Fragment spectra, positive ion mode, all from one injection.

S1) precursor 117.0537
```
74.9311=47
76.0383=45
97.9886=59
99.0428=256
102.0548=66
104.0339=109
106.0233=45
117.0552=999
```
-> Tentative composition C5H9O3+. RT = 369 s

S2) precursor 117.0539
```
97.0270=69
99.0438=320 <C5H7O2+ (H2O lost)>
100.0383=59
110.0392=71
117.0541=999 <C5H9O3+ (precursor)>
```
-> Ion C5H9O3+, likely [M+H]+ of C5H8O3; structure open. Confidence 0.90. RT = 367 s.
Chance of each structure for C5H8O3 [M+H]+: Levulinic acid, CC(=O)CCC(=O)O: 0.26; other: 0.74

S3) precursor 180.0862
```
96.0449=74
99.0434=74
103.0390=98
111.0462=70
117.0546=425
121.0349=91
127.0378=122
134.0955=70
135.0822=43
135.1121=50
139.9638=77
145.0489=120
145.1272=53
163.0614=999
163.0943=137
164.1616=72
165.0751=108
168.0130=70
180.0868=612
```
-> The ion is C6H14NO5+. RT = 374 s

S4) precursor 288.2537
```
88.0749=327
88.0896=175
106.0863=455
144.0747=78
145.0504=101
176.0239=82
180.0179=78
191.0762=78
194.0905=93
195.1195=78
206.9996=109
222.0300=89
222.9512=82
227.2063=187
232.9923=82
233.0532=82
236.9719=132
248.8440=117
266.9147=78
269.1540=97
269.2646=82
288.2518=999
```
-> Tentatively Lauryl diethanolamide, CCCCCCCCCCCC(=O)N(CCO)CCO or a related isomer (C16H33NO3, [M+H]+). RT = 373 s

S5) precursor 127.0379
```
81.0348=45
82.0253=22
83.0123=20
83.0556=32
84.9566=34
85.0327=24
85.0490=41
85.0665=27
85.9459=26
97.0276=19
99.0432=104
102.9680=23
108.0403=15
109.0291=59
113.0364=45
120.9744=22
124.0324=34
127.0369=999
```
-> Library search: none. No formula scored well. Mass differences fit CO to 99.0432, CH2O to 97.0276. Fragments with one fitting formula: 109.0291 C6H5O2+. RT = 371 s

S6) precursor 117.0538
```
75.0550=76
89.0599=45 <C4H9O2+ (CO lost)>
91.9622=63
99.0444=184 <C5H7O2+ (H2O lost)>
106.0286=71
117.0539=999 <C5H9O3+ (precursor)>
```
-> Ion C5H9O3+, likely [M+H]+ of C5H8O3; structure open. Confidence 0.82. RT = 368 s.
Chance of each structure for C5H8O3 [M+H]+: Levulinic acid, CC(=O)CCC(=O)O: 0.26; 3-Oxopentanoic acid, CCC(=O)CC(=O)O: 0.04; 4-ethenyl-4-methyltrioxolane, C=CC1(C)COOO1: 0.04; other: 0.66

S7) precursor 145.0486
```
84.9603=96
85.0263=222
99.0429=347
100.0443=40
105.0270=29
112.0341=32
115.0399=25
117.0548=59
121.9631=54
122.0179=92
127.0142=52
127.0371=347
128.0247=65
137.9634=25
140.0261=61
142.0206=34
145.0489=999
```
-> The ion is C6H9O4+. A better scan would help confirm this. RT = 346 s

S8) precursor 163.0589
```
83.0111=48 <C4H3O2+ (C2H8O3 lost)>
83.0460=62
85.0280=147 <C4H5O2+ (C2H6O3 lost)>
91.0396=43 <C3H7O3+ (C3H4O2 lost)>
97.0256=119
99.0421=399
103.0369=42
115.0385=50 <C5H7O3+ (CH4O2 lost)>
117.0533=999 <C5H9O3+ (CH2O2 lost)>
118.0574=68
127.0368=249
135.0651=139 <C5H11O4+ (CO lost)>
145.0451=259
145.0700=45
163.0596=789 <C6H11O5+ (precursor)>
```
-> The ion is C6H11O5+. A better scan would help confirm this. Confidence 0.90. RT = 356 s

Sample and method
Organism: Homo sapiens
MS platform: maXis
Sample metadata: a blank or control run
Extract: ethyl acetate and methanol
Clinical group: cystic fibrosis
Method: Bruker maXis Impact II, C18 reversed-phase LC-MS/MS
Material: sputum
Data set: Longitudinal CF Sputum Samples
